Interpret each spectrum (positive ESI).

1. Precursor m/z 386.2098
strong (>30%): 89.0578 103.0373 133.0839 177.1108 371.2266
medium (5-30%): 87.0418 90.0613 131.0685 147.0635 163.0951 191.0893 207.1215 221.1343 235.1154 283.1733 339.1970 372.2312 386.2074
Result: Probably not a sample metabolite as such: magnesium adduct ion, MgC13H34N2O9+. Retention time: 2.7 min.

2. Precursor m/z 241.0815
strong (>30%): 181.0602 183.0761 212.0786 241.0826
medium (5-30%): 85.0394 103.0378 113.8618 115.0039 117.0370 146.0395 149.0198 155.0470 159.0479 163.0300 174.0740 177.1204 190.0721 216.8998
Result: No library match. Ranked ion formulas (unconfirmed): C10H13N2O5+ (score 0.22, explains 38%). Neutral losses: C2H4O2 to 181.0602. Small ions: 85.0394 C3H5N2O+. Retention time: 2.9 min.

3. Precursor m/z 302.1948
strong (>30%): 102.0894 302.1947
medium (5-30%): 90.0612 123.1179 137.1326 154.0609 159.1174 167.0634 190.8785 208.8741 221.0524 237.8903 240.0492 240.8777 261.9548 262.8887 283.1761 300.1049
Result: Tentative composition C15H28NO5+. A better scan would help confirm this. Retention time: 2.2 min.

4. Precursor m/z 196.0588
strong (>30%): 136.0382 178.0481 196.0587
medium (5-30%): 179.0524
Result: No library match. Ranked ion formulas (unconfirmed): C7H11NNaO4+ (score 0.13, explains 77%). Neutral losses: H2O to 178.0481, C2H4O2 to 136.0382. Retention time: 2.4 min.

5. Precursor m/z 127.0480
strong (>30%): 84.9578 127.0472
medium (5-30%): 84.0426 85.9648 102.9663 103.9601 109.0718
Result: Reads as inorganic or metal-containing ion. A better scan would help confirm this. Retention time: 0.6 min.

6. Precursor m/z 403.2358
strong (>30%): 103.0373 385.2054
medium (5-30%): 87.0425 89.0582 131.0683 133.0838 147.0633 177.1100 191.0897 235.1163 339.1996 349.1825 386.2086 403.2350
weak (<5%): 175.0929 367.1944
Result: Probably not a sample metabolite as such: magnesium adduct ion, MgC14H36N4O6Na+. Retention time: 2.7 min.

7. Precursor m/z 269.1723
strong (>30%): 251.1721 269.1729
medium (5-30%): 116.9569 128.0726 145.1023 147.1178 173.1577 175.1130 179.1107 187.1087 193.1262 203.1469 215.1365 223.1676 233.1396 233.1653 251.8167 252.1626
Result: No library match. No confident formula. Neutral losses: CH2O2 to 223.1676. Retention time: 2.7 min.

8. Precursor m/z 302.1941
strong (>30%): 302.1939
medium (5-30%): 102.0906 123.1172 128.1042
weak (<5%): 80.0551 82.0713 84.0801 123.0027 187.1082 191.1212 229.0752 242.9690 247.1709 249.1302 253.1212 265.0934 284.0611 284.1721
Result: Tentative composition C15H28NO5+. A better scan would help confirm this. Retention time: 2.2 min.

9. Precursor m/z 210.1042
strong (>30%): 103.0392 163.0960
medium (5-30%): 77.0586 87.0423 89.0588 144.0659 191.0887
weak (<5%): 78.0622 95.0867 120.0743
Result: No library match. No confident formula. Retention time: 1.7 min.

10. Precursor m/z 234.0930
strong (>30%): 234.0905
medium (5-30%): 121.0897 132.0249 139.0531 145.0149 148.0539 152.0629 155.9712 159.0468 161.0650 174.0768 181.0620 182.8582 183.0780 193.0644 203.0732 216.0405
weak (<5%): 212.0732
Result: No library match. No confident formula. Retention time: 2.8 min.

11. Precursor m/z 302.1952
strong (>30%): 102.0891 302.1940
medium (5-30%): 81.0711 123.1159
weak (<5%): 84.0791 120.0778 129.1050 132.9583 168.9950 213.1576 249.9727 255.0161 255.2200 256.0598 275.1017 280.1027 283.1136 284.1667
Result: Ion formula C15H28NO5+; adduct and structure open. A better scan would help confirm this. Retention time: 2.2 min.

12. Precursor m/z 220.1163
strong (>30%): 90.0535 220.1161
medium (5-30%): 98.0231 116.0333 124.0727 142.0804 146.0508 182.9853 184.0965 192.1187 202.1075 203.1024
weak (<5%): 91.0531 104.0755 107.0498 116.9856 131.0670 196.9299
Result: Ion formula C9H18NO5+; adduct and structure open. A better scan would help confirm this. Retention time: 1.5 min.

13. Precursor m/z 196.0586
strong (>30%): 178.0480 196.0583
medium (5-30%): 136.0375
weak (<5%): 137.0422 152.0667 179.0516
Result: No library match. Ranked ion formulas (unconfirmed): C7H11NNaO4+ (score 0.18, explains 77%). Neutral losses: H2O to 178.0480, C2H4O2 to 136.0375. Retention time: 2.4 min.

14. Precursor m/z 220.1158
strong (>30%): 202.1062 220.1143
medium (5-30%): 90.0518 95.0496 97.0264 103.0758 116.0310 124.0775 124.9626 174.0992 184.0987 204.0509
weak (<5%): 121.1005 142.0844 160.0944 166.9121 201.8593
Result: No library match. No confident formula. Small ions: 121.1005 C9H13+. Retention time: 1.5 min.

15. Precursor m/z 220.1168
strong (>30%): 202.1058 220.1155
medium (5-30%): 90.0538 124.0749
weak (<5%): 85.0676 90.9706 95.0500 98.0210 103.0763 133.0609 142.0867 177.0146 184.0900 185.0997 211.9707
Result: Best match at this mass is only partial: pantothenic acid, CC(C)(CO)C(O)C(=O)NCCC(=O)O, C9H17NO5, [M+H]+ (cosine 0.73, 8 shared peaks). Ranked ion formulas (unconfirmed): C9H18NO5+ (score 0.86, explains 49%). Top candidate: [M+H]+ of C9H17NO5. Under C9H18NO5+: peaks explained: 202.1058 C9H16NO4+, 142.0867 C7H12NO2+, 124.0749 C7H10NO+, 95.0500 C6H7O+, 90.0538 C3H8NO2+. Neutral losses: H2O to 202.1058. Retention time: 1.5 min.

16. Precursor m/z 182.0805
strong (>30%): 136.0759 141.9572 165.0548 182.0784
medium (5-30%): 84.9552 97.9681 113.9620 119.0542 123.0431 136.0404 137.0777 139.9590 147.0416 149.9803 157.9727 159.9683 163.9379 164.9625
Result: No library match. No confident formula. Neutral losses: NH3 to 165.0548, CH2O2 to 136.0759. Small ions: 136.0759 C8H10NO+. Retention time: 0.6 min.

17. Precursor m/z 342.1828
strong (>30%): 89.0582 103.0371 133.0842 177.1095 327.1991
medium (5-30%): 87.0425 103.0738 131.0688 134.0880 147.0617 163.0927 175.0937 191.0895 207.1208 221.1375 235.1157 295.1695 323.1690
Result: Probably not a sample metabolite as such: magnesium adduct ion, MgC18H28N3S+. Retention time: 2.6 min.

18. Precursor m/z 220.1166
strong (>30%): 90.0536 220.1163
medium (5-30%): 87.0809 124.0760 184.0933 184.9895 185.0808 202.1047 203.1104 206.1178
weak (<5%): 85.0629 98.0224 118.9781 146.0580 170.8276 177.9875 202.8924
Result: Ion formula C9H18NO5+; adduct and structure open. A better scan would help confirm this. Retention time: 1.4 min.

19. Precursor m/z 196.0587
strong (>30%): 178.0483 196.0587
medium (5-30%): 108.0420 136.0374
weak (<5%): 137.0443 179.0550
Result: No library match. No confident formula. Neutral losses: H2O to 178.0483, C2H4O2 to 136.0374. Retention time: 2.4 min.

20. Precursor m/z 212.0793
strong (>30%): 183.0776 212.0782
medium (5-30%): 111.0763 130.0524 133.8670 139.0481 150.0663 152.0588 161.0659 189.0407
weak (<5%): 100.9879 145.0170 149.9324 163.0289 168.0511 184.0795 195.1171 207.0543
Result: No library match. No confident formula. Neutral losses: C2H4O2 to 152.0588. Retention time: 2.7 min.

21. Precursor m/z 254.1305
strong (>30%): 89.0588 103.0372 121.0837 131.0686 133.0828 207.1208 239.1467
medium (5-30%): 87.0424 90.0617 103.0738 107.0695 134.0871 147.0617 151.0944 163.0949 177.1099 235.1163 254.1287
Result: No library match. No confident formula. Retention time: 2.3 min.

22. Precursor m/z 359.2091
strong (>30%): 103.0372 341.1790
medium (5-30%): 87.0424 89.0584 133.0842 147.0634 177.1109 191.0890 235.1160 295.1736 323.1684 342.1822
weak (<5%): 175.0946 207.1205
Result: Probably not a sample metabolite as such: magnesium adduct ion, MgC17H35O4S+. Retention time: 2.6 min.

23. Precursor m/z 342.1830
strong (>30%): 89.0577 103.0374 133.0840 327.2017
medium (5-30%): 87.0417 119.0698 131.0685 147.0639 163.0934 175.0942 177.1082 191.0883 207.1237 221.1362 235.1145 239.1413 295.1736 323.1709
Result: Probably not a sample metabolite as such: magnesium adduct ion, MgC18H28N3S+. Retention time: 2.6 min.

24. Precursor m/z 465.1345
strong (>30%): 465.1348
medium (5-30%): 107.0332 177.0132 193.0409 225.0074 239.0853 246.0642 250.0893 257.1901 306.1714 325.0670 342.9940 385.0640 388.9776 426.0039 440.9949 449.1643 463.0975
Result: Tentative composition C20H26NaO11+. A better scan would help confirm this. Retention time: 2.4 min.

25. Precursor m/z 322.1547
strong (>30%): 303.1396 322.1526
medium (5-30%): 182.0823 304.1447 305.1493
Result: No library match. Ranked ion formulas (unconfirmed): C17H25NO3P+ (score 0.09, explains 35%). Retention time: 2.3 min.

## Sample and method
Sample origin: Homo sapiens
MS platform: maXis impact HD
Preparation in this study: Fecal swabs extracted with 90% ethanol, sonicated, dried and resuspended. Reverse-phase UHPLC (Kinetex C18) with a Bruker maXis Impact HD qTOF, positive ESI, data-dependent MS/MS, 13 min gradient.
Extract: 90% ethanol-water
Material: stool (fecal swab)
Method: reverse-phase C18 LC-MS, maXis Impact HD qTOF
Dataset: American Gut Phase 1 - Metabolomics
